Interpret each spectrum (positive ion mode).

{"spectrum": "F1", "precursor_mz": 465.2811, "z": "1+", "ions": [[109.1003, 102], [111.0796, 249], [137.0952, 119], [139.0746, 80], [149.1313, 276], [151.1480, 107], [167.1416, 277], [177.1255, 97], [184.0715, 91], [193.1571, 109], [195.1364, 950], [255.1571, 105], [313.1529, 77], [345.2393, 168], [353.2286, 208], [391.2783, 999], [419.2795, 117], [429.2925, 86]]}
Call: Fragments with one fitting formula: 167.1416 C11H19O+, 149.1313 C11H17+, 139.0746 C8H11O2+, 137.0952 C9H13O+, 111.0796 C7H11O+, 109.1003 C8H13+. Elutes at 17.2 min.

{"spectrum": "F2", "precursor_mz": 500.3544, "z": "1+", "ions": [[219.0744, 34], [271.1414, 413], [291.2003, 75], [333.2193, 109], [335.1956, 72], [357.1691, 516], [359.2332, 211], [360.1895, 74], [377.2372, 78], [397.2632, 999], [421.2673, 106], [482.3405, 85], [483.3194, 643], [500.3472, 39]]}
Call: Ion formula C27H50NO7+; adduct and structure open. A better scan would help confirm this. Elutes at 17.2 min.

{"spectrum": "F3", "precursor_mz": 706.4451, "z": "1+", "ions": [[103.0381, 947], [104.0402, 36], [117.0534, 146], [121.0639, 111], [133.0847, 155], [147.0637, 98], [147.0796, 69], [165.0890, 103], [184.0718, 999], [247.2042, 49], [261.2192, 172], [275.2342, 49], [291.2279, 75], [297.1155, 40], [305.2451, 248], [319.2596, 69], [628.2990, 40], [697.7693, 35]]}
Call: Fragments with one fitting formula: 133.0847 C6H13O3+, 121.0639 C8H9O+, 117.0534 C5H9O3+, 103.0381 C4H7O3+. Possible markers: 133.0847 (polyethylene glycol unit). Ranked ion formulas (unconfirmed): C39H64NO10+, score 0.29. Elutes at 17.2 min.

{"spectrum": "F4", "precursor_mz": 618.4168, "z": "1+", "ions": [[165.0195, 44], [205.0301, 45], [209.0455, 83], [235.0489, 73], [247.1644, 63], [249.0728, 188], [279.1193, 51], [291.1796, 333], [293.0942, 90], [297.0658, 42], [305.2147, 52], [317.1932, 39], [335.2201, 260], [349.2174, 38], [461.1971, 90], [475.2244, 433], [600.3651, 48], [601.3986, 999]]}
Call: Tentative composition C32H60NO10+. A better scan would help confirm this. Elutes at 17.3 min.

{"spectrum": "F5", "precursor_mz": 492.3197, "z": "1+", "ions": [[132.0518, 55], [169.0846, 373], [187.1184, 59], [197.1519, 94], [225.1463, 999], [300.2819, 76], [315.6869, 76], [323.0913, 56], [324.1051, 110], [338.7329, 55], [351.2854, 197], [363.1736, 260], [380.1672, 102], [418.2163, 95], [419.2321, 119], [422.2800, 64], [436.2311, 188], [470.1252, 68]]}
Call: Tentative composition C28H47NO4P+. A better scan would help confirm this. Elutes at 17.5 min.

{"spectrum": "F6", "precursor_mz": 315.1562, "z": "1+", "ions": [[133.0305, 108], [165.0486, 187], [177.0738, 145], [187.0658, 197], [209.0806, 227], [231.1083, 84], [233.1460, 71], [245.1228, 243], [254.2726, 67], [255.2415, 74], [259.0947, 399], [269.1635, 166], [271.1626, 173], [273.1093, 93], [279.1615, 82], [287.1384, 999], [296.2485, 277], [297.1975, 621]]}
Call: Tentative composition C19H23O4+. A better scan would help confirm this. Elutes at 17.6 min.

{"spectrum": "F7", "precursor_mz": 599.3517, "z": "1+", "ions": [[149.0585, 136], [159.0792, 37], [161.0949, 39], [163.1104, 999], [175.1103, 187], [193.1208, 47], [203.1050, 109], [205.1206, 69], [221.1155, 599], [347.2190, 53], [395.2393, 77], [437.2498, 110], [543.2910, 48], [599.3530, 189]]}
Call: Ranked ion formulas (unconfirmed): C35H51O8+, score 0.68. The first would be C35H50O8 as [M+H]+. Under C35H51O8+: peaks explained: 543.2910 C31H43O8+, 437.2498 C24H37O7+, 395.2393 C22H35O6+, 347.2190 C21H31O4+, 221.1155 C13H17O3+, 205.1206 C13H17O2+, 203.1050 C13H15O2+, 193.1208 C12H17O2+, 175.1103 C12H15O+, 163.1104 C11H15O+, 149.0585 C9H9O2+. Elutes at 17.6 min.

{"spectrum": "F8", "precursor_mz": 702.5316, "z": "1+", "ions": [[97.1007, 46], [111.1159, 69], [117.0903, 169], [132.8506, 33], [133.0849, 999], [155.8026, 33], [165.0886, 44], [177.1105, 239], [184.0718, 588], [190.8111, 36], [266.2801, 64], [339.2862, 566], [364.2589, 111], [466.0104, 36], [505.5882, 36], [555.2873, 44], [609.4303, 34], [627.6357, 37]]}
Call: Fragments with one fitting formula: 133.0849 C6H13O3+, 117.0903 C6H13O2+, 111.1159 C8H15+. Possible markers: 133.0849 (polyethylene glycol unit). Elutes at 17.8 min.

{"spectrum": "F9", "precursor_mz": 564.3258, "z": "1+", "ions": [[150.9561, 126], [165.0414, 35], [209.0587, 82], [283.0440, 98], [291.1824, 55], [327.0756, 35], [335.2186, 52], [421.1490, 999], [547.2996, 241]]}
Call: Precursor loses NH3 to 547.2996. Ranked ion formulas (unconfirmed): C26H50N3O8S+, score 0.09. Elutes at 17.9 min.

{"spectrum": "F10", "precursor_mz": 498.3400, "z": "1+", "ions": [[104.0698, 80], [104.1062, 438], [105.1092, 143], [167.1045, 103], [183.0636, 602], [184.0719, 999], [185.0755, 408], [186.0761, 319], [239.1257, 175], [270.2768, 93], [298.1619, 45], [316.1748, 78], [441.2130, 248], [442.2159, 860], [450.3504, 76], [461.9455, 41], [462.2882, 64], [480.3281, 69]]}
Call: Fragments with one fitting formula: 104.1062 C5H14NO+, 104.0698 C4H10NO2+. Possible markers: 104.1062 (choline). Elutes at 17.9 min.

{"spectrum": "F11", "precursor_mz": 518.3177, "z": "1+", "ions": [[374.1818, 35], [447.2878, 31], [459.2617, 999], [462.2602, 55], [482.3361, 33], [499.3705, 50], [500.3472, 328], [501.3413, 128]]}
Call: Ion formula C24H50NNaO7P+; adduct and structure open. A better scan would help confirm this. Much of the strong signal is not assigned to this ion. Elutes at 17.9 min.

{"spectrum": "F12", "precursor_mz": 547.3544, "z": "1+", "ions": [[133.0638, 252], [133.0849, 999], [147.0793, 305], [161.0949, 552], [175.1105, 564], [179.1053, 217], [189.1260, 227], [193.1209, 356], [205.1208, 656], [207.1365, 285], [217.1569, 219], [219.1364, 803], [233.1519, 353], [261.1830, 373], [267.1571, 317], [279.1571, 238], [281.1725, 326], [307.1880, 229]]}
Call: Fragments with one fitting formula: 133.0849 C6H13O3+. Possible markers: 133.0849 (polyethylene glycol unit). Ranked ion formulas (unconfirmed): C27H51N2O9+, score 0.39. Elutes at 18.0 min.

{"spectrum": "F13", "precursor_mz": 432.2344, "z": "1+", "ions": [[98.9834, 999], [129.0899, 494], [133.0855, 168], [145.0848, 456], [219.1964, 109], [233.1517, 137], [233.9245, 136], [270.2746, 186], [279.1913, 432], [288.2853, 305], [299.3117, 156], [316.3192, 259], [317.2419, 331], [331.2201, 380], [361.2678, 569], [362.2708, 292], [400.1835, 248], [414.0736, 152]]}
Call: Tentative composition C24H34NO6+. A better scan would help confirm this. Elutes at 18.0 min.

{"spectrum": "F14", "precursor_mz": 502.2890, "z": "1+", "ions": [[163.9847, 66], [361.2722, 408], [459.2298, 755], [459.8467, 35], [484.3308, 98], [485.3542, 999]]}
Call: Tentative composition C23H46NNaO7P+. A better scan would help confirm this. Much of the strong signal is not assigned to this ion. Elutes at 18.1 min.

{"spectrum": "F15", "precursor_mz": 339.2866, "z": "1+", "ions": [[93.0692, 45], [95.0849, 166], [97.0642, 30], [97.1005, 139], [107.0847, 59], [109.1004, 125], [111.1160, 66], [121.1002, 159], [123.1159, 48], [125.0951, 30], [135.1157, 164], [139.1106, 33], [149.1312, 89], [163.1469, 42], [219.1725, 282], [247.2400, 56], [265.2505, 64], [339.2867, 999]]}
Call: Ion formula C21H39O3+; adduct and structure open. Elutes at 18.2 min.
Annotated peaks: m/z 339.2867 C21H39O3+ precursor; m/z 265.2505 C18H33O+ loss of C3H6O2; m/z 247.2400 C18H31+ loss of C3H8O3; m/z 163.1469 C12H19+ loss of C9H20O3; m/z 149.1312 C11H17+ loss of C10H22O3; m/z 139.1106 C9H15O+; m/z 135.1157 C10H15+; m/z 125.0951 C8H13O+; m/z 123.1159 C9H15+; m/z 121.1002 C9H13+; m/z 111.1160 C8H15+; m/z 109.1004 C8H13+; m/z 107.0847 C8H11+; m/z 97.1005 C7H13+; m/z 97.0642 C6H9O+; m/z 95.0849 C7H11+; m/z 93.0692 C7H9+

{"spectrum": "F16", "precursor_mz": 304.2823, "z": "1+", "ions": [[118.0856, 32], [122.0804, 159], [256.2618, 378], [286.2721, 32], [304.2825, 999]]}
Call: [M+H]+ of C17H37NO3; a weak lead is N,N-bis(2-hydroxyethyl)tridecan-1-amine oxide, CCCCCCCCCCCCC[N+]([O-])(CCO)CCO or something close to it. Likely class: Organonitrogen compounds. Elutes at 18.2 min.
Annotated peaks: m/z 304.2825 C17H38NO3+ precursor; m/z 286.2721 C17H36NO2+ loss of H2O; m/z 256.2618 C16H34NO+ loss of CH4O2; m/z 122.0804 C4H12NO3+ loss of C13H26; m/z 118.0856 C5H12NO2+ loss of C12H26O
Structure candidates for C17H37NO3 [M+H]+, most likely first: 40% N,N-bis(2-hydroxyethyl)tridecan-1-amine oxide, CCCCCCCCCCCCC[N+]([O-])(CCO)CCO; 60% other

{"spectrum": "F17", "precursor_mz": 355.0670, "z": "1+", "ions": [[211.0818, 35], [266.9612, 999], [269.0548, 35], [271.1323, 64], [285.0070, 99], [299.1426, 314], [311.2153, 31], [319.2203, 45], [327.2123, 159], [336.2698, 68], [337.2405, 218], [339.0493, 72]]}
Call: Likely siloxane background ion. A better scan would help confirm this. Elutes at 18.2 min.

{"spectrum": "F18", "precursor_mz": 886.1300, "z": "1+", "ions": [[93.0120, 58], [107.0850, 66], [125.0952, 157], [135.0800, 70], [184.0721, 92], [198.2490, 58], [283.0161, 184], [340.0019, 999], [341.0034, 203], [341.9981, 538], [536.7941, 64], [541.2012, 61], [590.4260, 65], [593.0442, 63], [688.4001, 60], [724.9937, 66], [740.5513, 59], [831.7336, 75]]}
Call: Fragments with one fitting formula: 135.0800 C9H11O+, 125.0952 C8H13O+, 107.0850 C8H11+. Elutes at 18.3 min.

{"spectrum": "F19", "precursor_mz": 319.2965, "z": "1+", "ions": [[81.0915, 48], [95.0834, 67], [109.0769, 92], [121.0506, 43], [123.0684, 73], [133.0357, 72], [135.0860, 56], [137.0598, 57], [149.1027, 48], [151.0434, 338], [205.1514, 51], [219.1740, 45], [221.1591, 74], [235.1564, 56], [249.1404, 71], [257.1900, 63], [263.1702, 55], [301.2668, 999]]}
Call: Ion formula C22H39O+; adduct and structure open. A better scan would help confirm this. Much of the strong signal is not assigned to this ion. Elutes at 18.4 min.

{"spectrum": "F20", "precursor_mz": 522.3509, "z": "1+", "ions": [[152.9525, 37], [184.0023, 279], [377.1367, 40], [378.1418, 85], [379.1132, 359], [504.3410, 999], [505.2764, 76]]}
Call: Tentative composition C26H53NO7P+. Elutes at 18.5 min.
Annotated peaks: m/z 504.3410 C26H51NO6P+ loss of H2O

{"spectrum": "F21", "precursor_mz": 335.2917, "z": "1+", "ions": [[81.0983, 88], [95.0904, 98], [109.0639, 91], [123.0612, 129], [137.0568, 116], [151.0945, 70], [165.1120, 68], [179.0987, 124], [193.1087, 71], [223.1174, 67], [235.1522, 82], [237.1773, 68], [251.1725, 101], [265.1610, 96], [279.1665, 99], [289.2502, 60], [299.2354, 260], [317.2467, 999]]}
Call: Ion formula C22H39O2+; adduct and structure open. A better scan would help confirm this. Much of the strong signal is not assigned to this ion. Elutes at 18.7 min.

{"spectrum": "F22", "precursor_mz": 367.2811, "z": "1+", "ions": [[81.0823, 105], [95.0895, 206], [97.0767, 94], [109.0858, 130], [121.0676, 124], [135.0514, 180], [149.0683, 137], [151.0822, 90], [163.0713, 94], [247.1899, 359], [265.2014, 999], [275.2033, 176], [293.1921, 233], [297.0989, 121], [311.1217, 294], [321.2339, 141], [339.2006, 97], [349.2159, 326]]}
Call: Tentative composition C22H39O4+. A better scan would help confirm this. Much of the strong signal is not assigned to this ion. Elutes at 18.7 min.

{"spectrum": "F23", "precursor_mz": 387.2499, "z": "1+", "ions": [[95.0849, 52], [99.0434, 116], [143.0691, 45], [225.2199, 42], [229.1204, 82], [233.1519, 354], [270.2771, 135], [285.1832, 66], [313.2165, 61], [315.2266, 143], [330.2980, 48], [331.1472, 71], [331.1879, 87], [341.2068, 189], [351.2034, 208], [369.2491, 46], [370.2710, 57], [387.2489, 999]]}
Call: C24H35O4+; most likely C24H34O4 as [M+H]+. No structure assigned. Elutes at 18.9 min.

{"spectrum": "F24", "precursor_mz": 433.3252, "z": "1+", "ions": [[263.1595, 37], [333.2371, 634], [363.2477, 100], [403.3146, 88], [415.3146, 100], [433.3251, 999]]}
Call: Precursor loses H2O to 415.3146, CH2O to 403.3146. Ranked ion formulas (unconfirmed): C25H46NaO4+, score 0.34; C22H45N2O6+, score 0.17. Elutes at 19.1 min.

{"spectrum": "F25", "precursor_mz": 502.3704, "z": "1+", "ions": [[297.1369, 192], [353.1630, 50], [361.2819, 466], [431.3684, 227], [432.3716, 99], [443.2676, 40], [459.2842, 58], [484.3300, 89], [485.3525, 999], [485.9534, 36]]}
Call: Tentative composition C27H52NO7+. A better scan would help confirm this. Much of the strong signal is not assigned to this ion. Elutes at 19.3 min.

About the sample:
Organism: Homo sapiens
Acquired on: LTQ Orbitrap Velos
Preparation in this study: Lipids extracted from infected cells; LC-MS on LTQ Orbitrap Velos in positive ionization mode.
This injection: treatment: icSARS-CoV infection; time: 24 h post-infection; method: lipidomics, positive ionization, LTQ Orbitrap Velos; dose: MOI 5; material: cells; strain: 2B4
Project: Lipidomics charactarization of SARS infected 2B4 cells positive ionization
